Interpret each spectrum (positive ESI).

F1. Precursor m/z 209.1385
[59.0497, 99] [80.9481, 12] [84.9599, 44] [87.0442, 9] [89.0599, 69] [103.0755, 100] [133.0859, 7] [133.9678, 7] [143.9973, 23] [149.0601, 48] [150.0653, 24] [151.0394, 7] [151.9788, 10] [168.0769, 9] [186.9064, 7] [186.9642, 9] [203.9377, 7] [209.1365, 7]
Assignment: [M+H]+ of C9H20O5; best candidate, uncertain: COCCOCCOCCOCCO. Likely class: Organooxygen compounds. This scan alone may not settle the call. Confidence 0.66. RT = 80 s.
Annotated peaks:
59.0497 C3H7O+
87.0442 C4H7O2+
89.0599 C4H9O2+
103.0755 C5H11O2+
133.0859 C6H13O3+ (C3H8O2 lost)
209.1365 C9H21O5+ precursor
Structure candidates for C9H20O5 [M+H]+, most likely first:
COCCOCCOCCOCCO 0.66
something else 0.34

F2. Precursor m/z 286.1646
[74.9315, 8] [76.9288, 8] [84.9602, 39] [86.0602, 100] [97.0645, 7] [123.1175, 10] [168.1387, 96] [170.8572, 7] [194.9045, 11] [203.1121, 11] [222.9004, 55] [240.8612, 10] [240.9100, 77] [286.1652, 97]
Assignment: Ion C14H24NO5+, likely [M+H]+ of C14H23NO5; structure open. This scan alone may not settle the call. Confidence 0.74. RT = 86 s.
Annotated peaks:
86.0602 C4H8NO+
97.0645 C6H9O+
123.1175 C9H15+
168.1387 C10H18NO+
286.1652 C14H24NO5+ precursor

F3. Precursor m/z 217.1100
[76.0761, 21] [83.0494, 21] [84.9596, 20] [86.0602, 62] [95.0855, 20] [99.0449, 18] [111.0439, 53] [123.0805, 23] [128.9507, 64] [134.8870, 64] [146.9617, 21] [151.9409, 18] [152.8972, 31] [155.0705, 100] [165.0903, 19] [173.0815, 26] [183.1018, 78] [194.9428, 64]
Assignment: Fragments with one fitting formula: 95.0855 C7H11+, 86.0602 C4H8NO+, 76.0761 C3H10NO+. RT = 84 s

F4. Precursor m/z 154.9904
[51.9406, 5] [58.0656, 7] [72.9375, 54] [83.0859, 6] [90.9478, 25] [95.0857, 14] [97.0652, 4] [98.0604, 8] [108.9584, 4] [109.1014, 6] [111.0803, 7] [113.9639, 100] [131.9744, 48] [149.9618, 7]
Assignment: Likely inorganic or metal-containing ion. Confidence 0.80. RT = 87 s

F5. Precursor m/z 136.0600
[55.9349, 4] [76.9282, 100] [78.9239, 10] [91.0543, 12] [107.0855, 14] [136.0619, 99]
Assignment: Tentative composition C4H10NO4+. Possibly formed in the source. RT = 84 s

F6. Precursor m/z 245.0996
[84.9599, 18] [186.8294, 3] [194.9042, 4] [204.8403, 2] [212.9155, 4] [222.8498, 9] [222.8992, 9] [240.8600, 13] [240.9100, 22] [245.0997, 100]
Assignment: The ion is C9H18NaO6+. This ion alone may not settle the call. RT = 81 s

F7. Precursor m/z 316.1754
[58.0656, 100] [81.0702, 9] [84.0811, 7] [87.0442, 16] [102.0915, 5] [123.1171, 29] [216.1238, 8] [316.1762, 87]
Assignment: Tentatively the lipid CAR 8:2;O2 (C15H25NO6, [M+H]+). This scan alone may not settle the call. Confidence 0.64. RT = 81 s.
Annotated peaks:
58.0656 C3H8N+
81.0702 C6H9+
84.0811 C5H10N+
87.0442 C4H7O2+
102.0915 C5H12NO+
123.1171 C9H15+
216.1238 C10H18NO4+
316.1762 C15H26NO6+ precursor

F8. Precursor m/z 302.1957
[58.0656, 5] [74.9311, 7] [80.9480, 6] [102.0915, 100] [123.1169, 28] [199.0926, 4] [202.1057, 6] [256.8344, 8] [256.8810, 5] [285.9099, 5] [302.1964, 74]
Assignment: [M+H]+ of C15H27NO5; best candidate, uncertain: CC1(C)CC(OC(=O)CCC(=O)O)CC(C)(C)N1CCO. Confidence 0.69. RT = 84 s.
Annotated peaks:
58.0656 C3H8N+
102.0915 C5H12NO+
123.1169 C9H15+
302.1964 C15H28NO5+ precursor
Structure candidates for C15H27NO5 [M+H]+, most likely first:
CC1(C)CC(OC(=O)CCC(=O)O)CC(C)(C)N1CCO 0.69
something else 0.31

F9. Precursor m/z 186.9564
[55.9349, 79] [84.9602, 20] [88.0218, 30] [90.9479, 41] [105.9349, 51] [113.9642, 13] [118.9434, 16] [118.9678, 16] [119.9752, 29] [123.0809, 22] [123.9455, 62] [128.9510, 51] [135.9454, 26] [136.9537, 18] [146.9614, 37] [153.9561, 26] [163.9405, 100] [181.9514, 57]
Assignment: Likely inorganic or metal-containing ion. Confidence 0.80. RT = 84 s

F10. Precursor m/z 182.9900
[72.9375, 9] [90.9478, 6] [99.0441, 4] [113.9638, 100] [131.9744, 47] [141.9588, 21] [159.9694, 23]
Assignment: Likely inorganic or metal-containing ion. Confidence 0.80. RT = 80 s

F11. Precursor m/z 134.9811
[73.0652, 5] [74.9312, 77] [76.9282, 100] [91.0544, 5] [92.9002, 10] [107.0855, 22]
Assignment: Likely inorganic or metal-containing ion. Confidence 0.80. RT = 81 s

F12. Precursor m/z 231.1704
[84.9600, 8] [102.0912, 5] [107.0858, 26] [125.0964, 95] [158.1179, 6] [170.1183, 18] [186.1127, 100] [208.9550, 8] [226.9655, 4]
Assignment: Tentative composition C11H23N2O3+. Confidence 0.83. RT = 78 s.
Annotated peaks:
102.0912 C5H12NO+
107.0858 C8H11+
125.0964 C8H13O+
158.1179 C8H16NO2+ (C3H7NO lost)
170.1183 C9H16NO2+ (C2H7NO lost)
186.1127 C9H16NO3+ (C2H7N lost)

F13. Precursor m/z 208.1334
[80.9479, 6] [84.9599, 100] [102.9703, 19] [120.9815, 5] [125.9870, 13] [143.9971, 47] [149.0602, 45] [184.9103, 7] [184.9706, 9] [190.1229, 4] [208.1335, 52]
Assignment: Tentative composition C12H18NO2+. Much of the strong signal is not assigned to this ion. RT = 86 s

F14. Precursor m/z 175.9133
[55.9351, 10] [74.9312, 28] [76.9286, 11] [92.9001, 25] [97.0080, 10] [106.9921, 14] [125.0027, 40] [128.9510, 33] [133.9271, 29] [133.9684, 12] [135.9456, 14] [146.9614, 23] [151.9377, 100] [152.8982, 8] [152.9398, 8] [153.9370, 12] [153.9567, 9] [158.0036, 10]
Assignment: Likely inorganic or metal-containing ion. Confidence 0.80. RT = 81 s

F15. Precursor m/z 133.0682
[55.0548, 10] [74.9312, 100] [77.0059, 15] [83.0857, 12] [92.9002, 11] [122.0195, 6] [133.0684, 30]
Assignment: The ion is C6H13OS+. This scan alone may not settle the call. Much of the strong signal is not assigned to this ion. RT = 85 s

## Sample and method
Source given for the study: environmental samples
Instrument: Q Exactive
Preparation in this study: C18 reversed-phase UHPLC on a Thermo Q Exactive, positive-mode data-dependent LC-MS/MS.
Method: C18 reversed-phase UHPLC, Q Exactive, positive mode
Title: EMP 500 Metabolomics
